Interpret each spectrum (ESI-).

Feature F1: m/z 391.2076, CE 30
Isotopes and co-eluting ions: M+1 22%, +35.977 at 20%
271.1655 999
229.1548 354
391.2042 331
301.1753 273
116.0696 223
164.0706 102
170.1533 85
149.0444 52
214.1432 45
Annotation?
Formula candidates: C17H31N2O8- 0.29. Losses from the precursor: C6H10O5 to 229.1548. Fragments with one fitting formula: 116.0696 C5H10NO2-. tR 415 s.

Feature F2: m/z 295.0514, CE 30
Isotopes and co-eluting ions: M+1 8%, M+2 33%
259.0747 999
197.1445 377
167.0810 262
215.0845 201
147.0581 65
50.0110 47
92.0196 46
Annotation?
[M+Cl]- of C10H16N2O4S; a weak lead is PyroGlu-Met, CSCCC(NC(=O)C1CCC(=O)N1)C(=O)O or something close to it. tR 391 s.
Ranked candidates for C10H16N2O4S [M+Cl]-: 0.21 PyroGlu-Met, CSCCC(NC(=O)C1CCC(=O)N1)C(=O)O; 0.79 something else

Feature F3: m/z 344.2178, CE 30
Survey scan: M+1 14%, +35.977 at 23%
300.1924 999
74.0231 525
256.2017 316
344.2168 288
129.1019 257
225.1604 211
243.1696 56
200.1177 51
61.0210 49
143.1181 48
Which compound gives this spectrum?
Likely formula C16H31N3O5 ([M-H]-, ion C16H30N3O5-). tR 421 s.
Ranked candidates for C16H31N3O5 [M-H]-: 0.08 Ile-Ile-Thr, CCC(C)C(N)C(=O)NC(C(=O)NC(C(=O)O)C(C)O)C(C)CC; 0.05 Ile-Leu-Thr, CCC(C)C(N)C(=O)NC(CC(C)C)C(=O)NC(C(=O)O)C(C)O; 0.05 Leu-Leu-Thr, CC(C)CC(N)C(=O)NC(CC(C)C)C(=O)NC(C(=O)O)C(C)O; 0.05 Leu-Ile-Thr, CCC(C)C(NC(=O)C(N)CC(C)C)C(=O)NC(C(=O)O)C(C)O; 0.77 something else

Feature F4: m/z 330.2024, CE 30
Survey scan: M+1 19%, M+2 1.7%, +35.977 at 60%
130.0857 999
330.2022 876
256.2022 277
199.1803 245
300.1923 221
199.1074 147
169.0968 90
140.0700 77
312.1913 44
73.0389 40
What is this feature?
[M-H]- of C15H29N3O5; a weak lead is Ser-Leu-Ile, CCC(C)C(NC(=O)C(CC(C)C)NC(=O)C(N)CO)C(=O)O or something close to it. Likely class: Carboxylic acids and derivatives. tR 420 s.
Ranked candidates for C15H29N3O5 [M-H]-: 0.06 Ser-Leu-Leu, CC(C)CC(NC(=O)C(CC(C)C)NC(=O)C(N)CO)C(=O)O; 0.05 Ser-Ile-Leu, CCC(C)C(NC(=O)C(N)CO)C(=O)NC(CC(C)C)C(=O)O; 0.04 Ser-Ile-Ile, CCC(C)C(NC(=O)C(NC(=O)C(N)CO)C(C)CC)C(=O)O; 0.04 Ser-Leu-Ile, CCC(C)C(NC(=O)C(CC(C)C)NC(=O)C(N)CO)C(=O)O; 0.81 something else

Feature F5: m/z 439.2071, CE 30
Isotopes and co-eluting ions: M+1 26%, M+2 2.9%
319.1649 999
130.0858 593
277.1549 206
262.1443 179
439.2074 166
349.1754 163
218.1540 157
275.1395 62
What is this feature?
Formula candidates: C21H31N2O8- 0.30. Losses from the precursor: C6H10O5 to 277.1549. tR 386 s.

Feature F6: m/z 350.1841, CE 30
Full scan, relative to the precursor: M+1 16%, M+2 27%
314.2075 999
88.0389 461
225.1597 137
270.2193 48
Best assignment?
Ion formula probably C15H29ClN3O4-. tR 402 s.
Ranked candidates for C15H29N3O4 [M+Cl]-: 0.16 Leu-Leu-Ala, CC(C)CC(N)C(=O)NC(CC(C)C)C(=O)NC(C)C(=O)O; 0.10 Ile-Ile-Ala, CCC(C)C(N)C(=O)NC(C(=O)NC(C)C(=O)O)C(C)CC; 0.05 Leu-Ile-Ala, CCC(C)C(NC(=O)C(N)CC(C)C)C(=O)NC(C)C(=O)O; 0.69 something else

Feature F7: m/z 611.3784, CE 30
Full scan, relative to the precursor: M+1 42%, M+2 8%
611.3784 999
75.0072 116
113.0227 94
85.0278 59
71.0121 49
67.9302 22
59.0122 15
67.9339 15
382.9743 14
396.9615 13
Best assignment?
Ion formula probably C33H55O10-. tR 397 s.
Ranked candidates for C33H56O10 [M-H]-: 0.14 cholestane-3,7,12,25-tetrol-3-glucuronide, CC(CCCC(C)(C)O)C1CCC2C3C(O)CC4CC(OC5OC(C(=O)O)C(O)C(O)C5O)CCC4(C)C3CC(O)C12C; 0.06 CC(C)C(CCC(C)C1CC(O)C2C3CC(O)C4CC(O)CCC4(C)C3CCC12C)OC1OC(C(=O)O)C(O)C(O)C1O (in silico); 0.80 something else

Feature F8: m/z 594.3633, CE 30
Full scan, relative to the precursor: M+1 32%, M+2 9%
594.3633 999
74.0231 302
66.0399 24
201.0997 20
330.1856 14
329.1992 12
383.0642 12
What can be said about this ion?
Likely formula C32H53NO9 ([M-H]-, ion C32H52NO9-). tR 369 s.
Ranked candidates for C32H53NO9 [M-H]-: 0.06 CC(CCC(=O)NCC(=O)O)C1CCC2C3CCC4CC(OC5OC(CO)C(O)C(O)C5O)CCC4(C)C3CCC12C (in silico); 0.04 CC(CCC(=O)NCC(=O)O)C1CCC2C3C(O)CC4CC(OC5OC(C)C(O)C(O)C5O)CCC4(C)C3CCC12C (in silico); 0.90 something else

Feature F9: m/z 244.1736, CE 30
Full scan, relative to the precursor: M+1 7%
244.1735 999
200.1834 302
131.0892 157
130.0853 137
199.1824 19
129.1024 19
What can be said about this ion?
Ion formula C12H23N2O3-; adduct and structure open. What was isolated is the M+1 isotope of that ion. tR 370 s.

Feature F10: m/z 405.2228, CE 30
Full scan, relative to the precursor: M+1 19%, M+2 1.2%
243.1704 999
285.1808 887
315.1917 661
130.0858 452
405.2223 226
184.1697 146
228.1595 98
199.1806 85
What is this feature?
Likely formula C18H34N2O8 ([M-H]-, ion C18H33N2O8-). tR 392 s.

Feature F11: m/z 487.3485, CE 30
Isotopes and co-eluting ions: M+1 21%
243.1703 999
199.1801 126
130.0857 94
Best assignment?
Ion formula probably C24H47N4O6-. tR 372 s.

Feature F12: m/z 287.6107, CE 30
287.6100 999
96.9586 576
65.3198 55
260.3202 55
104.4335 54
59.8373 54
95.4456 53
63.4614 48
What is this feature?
Reads as multiply charged ion. Another ion of the same compound would help confirm this. tR 387 s.

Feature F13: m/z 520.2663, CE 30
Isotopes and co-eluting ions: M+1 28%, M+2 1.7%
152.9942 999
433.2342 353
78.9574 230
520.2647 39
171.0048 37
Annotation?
Tentatively the lipid LPS 18:2 (C24H44NO9P, [M-H]-). tR 396 s.

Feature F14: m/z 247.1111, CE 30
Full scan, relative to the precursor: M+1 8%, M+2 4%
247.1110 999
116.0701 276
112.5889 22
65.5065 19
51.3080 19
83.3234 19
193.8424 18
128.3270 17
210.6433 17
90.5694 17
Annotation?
Likely formula C10H20N2O3S ([M-H]-, ion C10H19N2O3S-). This scan alone may not settle the call. tR 426 s.
Ranked candidates for C10H20N2O3S [M-H]-: 0.10 CSCCCNC(=O)NC(C(=O)O)C(C)C; 0.04 met-val, CSCCC(N)C(=O)NC(C(=O)O)C(C)C; 0.86 something else

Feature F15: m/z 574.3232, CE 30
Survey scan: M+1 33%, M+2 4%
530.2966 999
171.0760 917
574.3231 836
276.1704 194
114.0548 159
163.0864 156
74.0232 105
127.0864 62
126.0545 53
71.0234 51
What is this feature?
Fragments with one fitting formula: 114.0548 C5H8NO2-, 74.0232 C2H4NO2-, 71.0234 C2H3N2O-. tR 398 s.

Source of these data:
Organism: Homo sapiens
Acquired on: Thermo Q Exactive Plus Orbitrap
Study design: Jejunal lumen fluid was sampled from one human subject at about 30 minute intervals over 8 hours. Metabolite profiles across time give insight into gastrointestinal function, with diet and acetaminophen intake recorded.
Time: time point 11
Method: HILIC, negative mode
Material: jejunum lumen supernatant
Sample metadata: factor: Time point 11
Project: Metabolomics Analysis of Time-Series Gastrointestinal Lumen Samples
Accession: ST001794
